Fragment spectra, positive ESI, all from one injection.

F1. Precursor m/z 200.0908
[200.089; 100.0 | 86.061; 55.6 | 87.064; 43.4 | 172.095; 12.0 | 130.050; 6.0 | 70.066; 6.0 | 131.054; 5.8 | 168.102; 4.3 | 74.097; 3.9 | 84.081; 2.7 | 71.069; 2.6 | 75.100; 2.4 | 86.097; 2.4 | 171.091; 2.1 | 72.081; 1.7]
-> Losses from the precursor: CO to 172.095. By mass alone: 130.050 C5H8NO3+, 86.061 C4H8NO+. Retention time: 1.3 min.

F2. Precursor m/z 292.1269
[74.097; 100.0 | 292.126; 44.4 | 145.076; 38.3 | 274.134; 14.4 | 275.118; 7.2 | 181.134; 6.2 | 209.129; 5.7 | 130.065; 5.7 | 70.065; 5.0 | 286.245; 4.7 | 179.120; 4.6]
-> Ion formula probably C12H19N3NaO4+. Another ion of the same compound would help confirm this. Retention time: 1.4 min.
Annotated peaks: 292.126 C12H19N3NaO4+ (precursor); 209.129 C11H17N2O2+ (CH2NNaO2 lost); 181.134 C10H17N2O+; 145.076 C9H9N2+; 130.065 C9H8N+; 74.097 C4H12N+; 70.065 C4H8N+

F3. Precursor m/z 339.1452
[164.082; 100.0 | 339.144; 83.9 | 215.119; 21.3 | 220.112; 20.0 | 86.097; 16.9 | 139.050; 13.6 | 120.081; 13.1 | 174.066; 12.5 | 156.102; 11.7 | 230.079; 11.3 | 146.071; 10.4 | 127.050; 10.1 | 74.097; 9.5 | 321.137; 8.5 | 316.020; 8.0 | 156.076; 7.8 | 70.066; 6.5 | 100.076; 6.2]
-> Tentative formulas, best first: C18H19N4O3+ (score 0.18, explains 41%). By mass alone: 127.050 C5H7N2O2+, 120.081 C8H10N+, 100.076 C5H10NO+, 86.097 C5H12N+, 74.097 C4H12N+. Retention time: 1.4 min.

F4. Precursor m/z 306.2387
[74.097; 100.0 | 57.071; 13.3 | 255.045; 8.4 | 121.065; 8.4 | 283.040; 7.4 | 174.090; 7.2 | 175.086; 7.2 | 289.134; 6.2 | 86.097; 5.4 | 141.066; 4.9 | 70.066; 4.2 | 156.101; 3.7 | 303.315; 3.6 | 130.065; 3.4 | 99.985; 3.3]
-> Tentative formulas, best first: C14H32N3O4+ (score 0.15, explains 38%). By mass alone: 86.097 C5H12N+, 74.097 C4H12N+. Retention time: 1.4 min.

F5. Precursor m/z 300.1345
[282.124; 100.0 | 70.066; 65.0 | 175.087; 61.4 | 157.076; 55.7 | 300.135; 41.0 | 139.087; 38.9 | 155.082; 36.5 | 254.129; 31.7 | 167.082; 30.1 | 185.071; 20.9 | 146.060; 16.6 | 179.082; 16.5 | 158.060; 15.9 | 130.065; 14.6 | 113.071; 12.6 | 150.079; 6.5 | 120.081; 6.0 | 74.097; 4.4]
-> [M+H]+ of C16H17N3O3; a weak lead is O=C1C2CC3(O)c4ccccc4NC3N2C(=O)C2CCCN12 or something close to it. Retention time: 1.5 min.
Ranked candidates for C16H17N3O3 [M+H]+: O=C1C2CC3(O)c4ccccc4NC3N2C(=O)C2CCCN12: 53%; none of these: 47%
Annotated peaks: 300.135 C16H18N3O3+ (precursor); 282.124 C16H16N3O2+ (H2O lost); 254.129 C15H16N3O+ (CH2O2 lost); 185.071 C11H9N2O+; 179.082 C9H11N2O2+; 175.087 C10H11N2O+; 167.082 C8H11N2O2+; 158.060 C10H8NO+; 157.076 C10H9N2+; 155.082 C7H11N2O2+; 146.060 C9H8NO+; 139.087 C7H11N2O+; 130.065 C9H8N+; 120.081 C8H10N+; 113.071 C5H9N2O+; 74.097 C4H12N+; 70.066 C4H8N+

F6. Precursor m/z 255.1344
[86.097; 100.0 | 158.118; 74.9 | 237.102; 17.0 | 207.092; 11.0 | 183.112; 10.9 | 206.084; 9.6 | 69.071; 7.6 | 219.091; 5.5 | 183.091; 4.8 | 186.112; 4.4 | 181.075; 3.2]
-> Tentative formulas, best first: C12H19N2O4+ (score 0.29, explains 44%). By mass alone: 158.118 C8H16NO2+, 86.097 C5H12N+. Retention time: 1.6 min.

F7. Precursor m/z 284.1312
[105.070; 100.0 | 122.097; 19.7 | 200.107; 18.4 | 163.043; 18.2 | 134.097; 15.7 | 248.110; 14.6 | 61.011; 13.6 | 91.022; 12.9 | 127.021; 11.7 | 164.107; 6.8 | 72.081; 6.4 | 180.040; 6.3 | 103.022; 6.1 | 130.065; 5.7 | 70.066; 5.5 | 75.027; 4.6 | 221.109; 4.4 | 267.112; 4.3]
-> C14H22NO3S+; most likely C14H21NO3S as [M+H]+. No structure assigned. Retention time: 1.6 min.
Annotated peaks: 248.110 C14H18NOS+ (2 H2O lost); 200.107 C13H14NO+ (CH8O2S lost); 164.107 C10H14NO+; 163.043 C6H11O3S+; 134.097 C9H12N+; 130.065 C9H8N+; 127.021 C6H7OS+; 122.097 C8H12N+; 105.070 C8H9+; 103.022 C4H7OS+; 91.022 C3H7OS+; 75.027 C3H7S+; 72.081 C4H10N+; 70.066 C4H8N+; 61.011 C2H5S+

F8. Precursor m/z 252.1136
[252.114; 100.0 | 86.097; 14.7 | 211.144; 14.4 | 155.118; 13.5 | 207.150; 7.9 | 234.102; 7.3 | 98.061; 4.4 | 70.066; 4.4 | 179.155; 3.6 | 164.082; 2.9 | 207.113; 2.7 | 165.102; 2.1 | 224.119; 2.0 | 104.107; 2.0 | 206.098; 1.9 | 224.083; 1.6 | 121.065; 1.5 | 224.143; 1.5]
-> Losses from the precursor: CO to 224.119, C2H4 to 224.083. By mass alone: 121.065 C8H9O+, 98.061 C5H8NO+. Retention time: 1.6 min.

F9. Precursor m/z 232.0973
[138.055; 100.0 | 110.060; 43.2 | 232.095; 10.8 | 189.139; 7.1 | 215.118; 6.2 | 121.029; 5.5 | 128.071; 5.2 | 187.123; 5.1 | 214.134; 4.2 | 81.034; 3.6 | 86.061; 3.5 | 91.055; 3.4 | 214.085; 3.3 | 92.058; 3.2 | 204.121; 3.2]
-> C13H14NO3+; most likely C13H13NO3 as [M+H]+. No structure assigned. Retention time: 1.8 min.
Ranked candidates for C13H13NO3 [M+H]+: C#CCCC(=O)NCC(=O)Oc1ccccc1 (in silico): 13%; O=C1NCCC=C1CC(=O)c1ccc(O)cc1: 12%; none of these: 75%
Annotated peaks: 232.095 C13H14NO3+ (precursor); 138.055 C7H8NO2+ (C6H6O lost); 128.071 C6H10NO2+; 121.029 C7H5O2+; 110.060 C6H8NO+

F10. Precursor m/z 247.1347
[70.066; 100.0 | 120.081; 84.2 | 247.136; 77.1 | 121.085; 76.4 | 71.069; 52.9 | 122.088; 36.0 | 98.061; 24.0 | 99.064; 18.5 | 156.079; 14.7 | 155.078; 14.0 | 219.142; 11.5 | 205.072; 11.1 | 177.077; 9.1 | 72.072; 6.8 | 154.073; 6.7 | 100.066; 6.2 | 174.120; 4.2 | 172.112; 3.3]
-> Unassigned. Retention time: 2.0 min.

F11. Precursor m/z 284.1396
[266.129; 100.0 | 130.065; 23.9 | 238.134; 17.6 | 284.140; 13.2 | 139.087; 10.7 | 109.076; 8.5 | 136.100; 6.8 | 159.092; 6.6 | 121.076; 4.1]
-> Likely cyclo(L-Trp-L-Pro), O=C1NC(Cc2c[nH]c3ccccc23)C(=O)N2CCCC12 or a close isomer (C16H17N3O2, [M+H]+). Retention time: 2.0 min.
Ranked candidates for C16H17N3O2 [M+H]+: cyclo(L-Trp-L-Pro), O=C1NC(Cc2c[nH]c3ccccc23)C(=O)N2CCCC12: 72%; none of these: 28%
Annotated peaks: 284.140 C16H18N3O2+ (precursor); 266.129 C16H16N3O+ (H2O lost); 238.134 C15H16N3+ (CH2O2 lost); 159.092 C10H11N2+; 139.087 C7H11N2O+; 130.065 C9H8N+; 121.076 C7H9N2+; 109.076 C6H9N2+

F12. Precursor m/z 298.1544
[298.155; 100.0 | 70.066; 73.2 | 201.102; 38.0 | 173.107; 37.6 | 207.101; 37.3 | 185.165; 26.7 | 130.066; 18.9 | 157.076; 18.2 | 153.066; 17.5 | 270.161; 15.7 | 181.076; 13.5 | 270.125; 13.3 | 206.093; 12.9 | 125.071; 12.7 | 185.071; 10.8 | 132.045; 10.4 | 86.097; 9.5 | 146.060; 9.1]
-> Ion formula probably C17H20N3O2+. Another ion of the same compound would help confirm this. Retention time: 2.1 min.
Annotated peaks: 298.155 C17H20N3O2+ (precursor); 270.161 C16H20N3O+ (CO lost); 270.125 C15H16N3O2+ (C2H4 lost); 207.101 C10H13N3O2+•; 206.093 C10H12N3O2+ (C7H8 lost); 201.102 C12H13N2O+ (C5H7NO lost); 185.071 C11H9N2O+; 181.076 C12H9N2+; 173.107 C11H13N2+; 157.076 C10H9N2+; 153.066 C7H9N2O2+; 146.060 C9H8NO+; 132.045 C8H6NO+; 130.066 C9H8N+; 125.071 C6H9N2O+; 86.097 C5H12N+; 70.066 C4H8N+

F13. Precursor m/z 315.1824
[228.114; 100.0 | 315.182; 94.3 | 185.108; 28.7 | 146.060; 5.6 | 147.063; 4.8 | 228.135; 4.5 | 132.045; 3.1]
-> Tentative formulas, best first: C17H23N4O2+ (score 0.10, explains 52%). Retention time: 2.1 min.

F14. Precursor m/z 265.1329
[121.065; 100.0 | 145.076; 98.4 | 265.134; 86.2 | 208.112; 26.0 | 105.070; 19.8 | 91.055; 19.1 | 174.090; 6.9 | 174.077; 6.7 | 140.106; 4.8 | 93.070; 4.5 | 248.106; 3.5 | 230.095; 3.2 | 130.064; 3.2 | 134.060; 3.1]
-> C17H17N2O+; most likely C17H16N2O as [M+H]+. No structure assigned. Retention time: 2.2 min.
Ranked candidates for C17H16N2O [M+H]+: Oc1ccc(CCN=Cc2c[nH]c3ccccc23)cc1 (in silico): 13%; none of these: 87%
Annotated peaks: 265.134 C17H17N2O+ (precursor); 208.112 C15H14N+ (C2H3NO lost); 145.076 C9H9N2+; 121.065 C8H9O+; 105.070 C8H9+; 93.070 C7H9+; 91.055 C7H7+

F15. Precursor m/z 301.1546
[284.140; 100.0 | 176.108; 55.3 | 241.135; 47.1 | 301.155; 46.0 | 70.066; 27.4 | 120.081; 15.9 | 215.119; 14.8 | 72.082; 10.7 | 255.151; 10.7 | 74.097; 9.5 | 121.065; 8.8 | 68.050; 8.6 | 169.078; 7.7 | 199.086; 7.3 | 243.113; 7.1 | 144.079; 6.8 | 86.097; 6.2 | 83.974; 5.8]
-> The ion is C17H21N2O3+. This scan alone may not settle the call. Retention time: 2.3 min.
Annotated peaks: 301.155 C17H21N2O3+ (precursor); 243.113 C14H15N2O2+ (C3H6O lost); 241.135 C15H17N2O+ (C2H4O2 lost); 215.119 C13H15N2O+ (C4H6O2 lost); 199.086 C12H11N2O+; 176.108 C11H14NO+; 121.065 C8H9O+; 120.081 C8H10N+; 86.097 C5H12N+; 74.097 C4H12N+; 72.082 C4H10N+; 70.066 C4H8N+; 68.050 C4H6N+

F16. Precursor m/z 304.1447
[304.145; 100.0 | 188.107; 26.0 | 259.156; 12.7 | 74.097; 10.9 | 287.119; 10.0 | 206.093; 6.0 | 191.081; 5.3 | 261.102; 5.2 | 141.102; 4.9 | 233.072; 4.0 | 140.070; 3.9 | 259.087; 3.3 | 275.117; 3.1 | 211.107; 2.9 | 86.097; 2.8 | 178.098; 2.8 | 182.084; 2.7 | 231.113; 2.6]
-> Ion formula probably C19H18N3O+. Retention time: 2.4 min.
Annotated peaks: 304.145 C19H18N3O+ (precursor); 287.119 C19H15N2O+ (NH3 lost); 261.102 C17H13N2O+ (C2H5N lost); 259.087 C17H11N2O+ (C2H7N lost); 233.072 C15H9N2O+ (C4H9N lost); 188.107 C12H14NO+; 182.084 C12H10N2+•; 178.098 C9H12N3O+

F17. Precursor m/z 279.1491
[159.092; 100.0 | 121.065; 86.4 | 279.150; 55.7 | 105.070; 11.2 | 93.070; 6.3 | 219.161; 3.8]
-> C18H19N2O+; most likely C18H18N2O as [M+H]+. No structure assigned. Retention time: 2.4 min.
Ranked candidates for C18H18N2O [M+H]+: 4-[2-(quinolin-2-ylmethylamino)ethyl]phenol, Oc1ccc(CCNCc2ccc3ccccc3n2)cc1: 28%; 4-[2-[(2-methylquinolin-4-yl)amino]ethyl]phenol, Cc1cc(NCCc2ccc(O)cc2)c2ccccc2n1: 21%; none of these: 51%
Annotated peaks: 279.150 C18H19N2O+ (precursor); 159.092 C10H11N2+; 121.065 C8H9O+; 105.070 C8H9+; 93.070 C7H9+

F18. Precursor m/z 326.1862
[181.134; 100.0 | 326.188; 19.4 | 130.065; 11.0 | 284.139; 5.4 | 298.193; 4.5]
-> C19H24N3O2+; most likely C19H23N3O2 as [M+H]+. No structure assigned. Retention time: 2.4 min.
Annotated peaks: 326.188 C19H24N3O2+ (precursor); 298.193 C18H24N3O+ (CO lost); 181.134 C10H17N2O+; 130.065 C9H8N+

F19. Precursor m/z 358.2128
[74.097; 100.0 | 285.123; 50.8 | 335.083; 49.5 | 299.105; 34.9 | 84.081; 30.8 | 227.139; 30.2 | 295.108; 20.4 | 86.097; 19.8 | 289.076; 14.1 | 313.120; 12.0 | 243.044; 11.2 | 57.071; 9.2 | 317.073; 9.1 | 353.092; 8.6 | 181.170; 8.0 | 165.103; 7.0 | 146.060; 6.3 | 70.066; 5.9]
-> Ion formula probably C20H28N3O3+. Retention time: 2.4 min.

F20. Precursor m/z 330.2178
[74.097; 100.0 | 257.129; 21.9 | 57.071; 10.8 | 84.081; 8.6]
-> Tentative formulas, best first: C19H28N3O2+ (score 0.82, explains 85%). The first would be C19H27N3O2 as [M+H]+. Assuming C19H28N3O2+: peaks explained: 257.129 C15H17N2O2+, 84.081 C5H10N+, 74.097 C4H12N+, 57.071 C4H9+. Retention time: 2.4 min.

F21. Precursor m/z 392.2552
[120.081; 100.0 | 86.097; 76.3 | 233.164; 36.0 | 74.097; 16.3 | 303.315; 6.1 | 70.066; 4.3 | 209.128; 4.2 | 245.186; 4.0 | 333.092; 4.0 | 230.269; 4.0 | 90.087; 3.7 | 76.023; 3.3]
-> [M+H]+ of C21H33N3O4; a weak lead is Phe-Leu-Leu, CC(C)CC(NC(=O)C(CC(C)C)NC(=O)C(N)Cc1ccccc1)C(=O)O or something close to it. Class: Polypeptides. Retention time: 2.5 min.
Annotated peaks: 245.186 C12H25N2O3+; 233.164 C14H21N2O+; 209.128 C11H17N2O2+; 120.081 C8H10N+; 86.097 C5H12N+; 74.097 C4H12N+; 70.066 C4H8N+

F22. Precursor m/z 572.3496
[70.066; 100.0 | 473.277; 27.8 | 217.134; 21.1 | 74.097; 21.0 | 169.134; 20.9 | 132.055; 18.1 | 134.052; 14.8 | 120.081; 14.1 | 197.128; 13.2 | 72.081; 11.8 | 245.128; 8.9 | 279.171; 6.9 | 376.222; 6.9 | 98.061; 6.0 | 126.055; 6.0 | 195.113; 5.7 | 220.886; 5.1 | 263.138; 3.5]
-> By mass alone: 169.134 C9H17N2O+, 126.055 C6H8NO2+, 120.081 C8H10N+, 98.061 C5H8NO+, 74.097 C4H12N+, 72.081 C4H10N+. Retention time: 2.5 min.

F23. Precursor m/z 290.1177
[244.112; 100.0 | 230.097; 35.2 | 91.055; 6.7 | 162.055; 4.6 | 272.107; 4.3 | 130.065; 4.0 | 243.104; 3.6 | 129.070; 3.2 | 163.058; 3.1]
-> C19H16NO2+; most likely C19H15NO2 as [M+H]+. No structure assigned. Retention time: 2.5 min.
Annotated peaks: 244.112 C18H14N+ (CH2O2 lost); 230.097 C17H12N+ (C2H4O2 lost); 162.055 C9H8NO2+; 91.055 C7H7+

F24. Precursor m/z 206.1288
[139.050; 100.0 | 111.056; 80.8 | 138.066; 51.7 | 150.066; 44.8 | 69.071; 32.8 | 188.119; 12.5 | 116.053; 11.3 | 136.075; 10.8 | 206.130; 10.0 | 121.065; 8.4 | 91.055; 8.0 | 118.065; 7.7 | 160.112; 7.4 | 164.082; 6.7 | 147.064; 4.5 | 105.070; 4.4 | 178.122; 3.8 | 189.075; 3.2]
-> C11H16N3O+; most likely C11H15N3O as [M+H]+. No structure assigned. Retention time: 2.5 min.
Ranked candidates for C11H15N3O [M+H]+: 5-methyl-N-[(E)-pent-3-enyl]pyrazine-2-carboxamide, CC=CCCNC(=O)c1cnc(C)cn1: 24%; N-(1-cyclopropylethyl)-5-methylpyrazine-2-carboxamide, Cc1cnc(C(=O)NC(C)C2CC2)cn1: 4%; none of these: 72%
Annotated peaks: 206.130 C11H16N3O+ (precursor); 188.119 C11H14N3+ (H2O lost); 164.082 C8H10N3O+ (C3H6 lost); 150.066 C7H8N3O+ (C4H8 lost); 138.066 C6H8N3O+ (C5H8 lost); 136.075 C8H10NO+ (C3H6N2 lost); 121.065 C8H9O+ (C3H7N3 lost); 118.065 C8H8N+ (C3H8N2O lost); 111.056 C5H7N2O+ (C6H9N lost); 105.070 C8H9+; 91.055 C7H7+; 69.071 C5H9+

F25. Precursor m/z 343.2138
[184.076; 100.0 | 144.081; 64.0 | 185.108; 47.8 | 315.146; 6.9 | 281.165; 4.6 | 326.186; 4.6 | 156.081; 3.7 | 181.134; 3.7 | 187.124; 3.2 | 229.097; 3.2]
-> Tentative formulas, best first: C19H27N4O2+ (score 0.57, explains 63%). The first would be C19H26N4O2 as [M+H]+. Assuming C19H27N4O2+: peaks explained: 281.165 C18H21N2O+, 185.108 C12H13N2+, 184.076 C12H10NO+, 144.081 C10H10N+. Retention time: 2.6 min.

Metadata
Organism: Bacillus subtilis
Treatment: untreated control
Title: ChemProp2-Xenobiotic Metabolism
Keywords: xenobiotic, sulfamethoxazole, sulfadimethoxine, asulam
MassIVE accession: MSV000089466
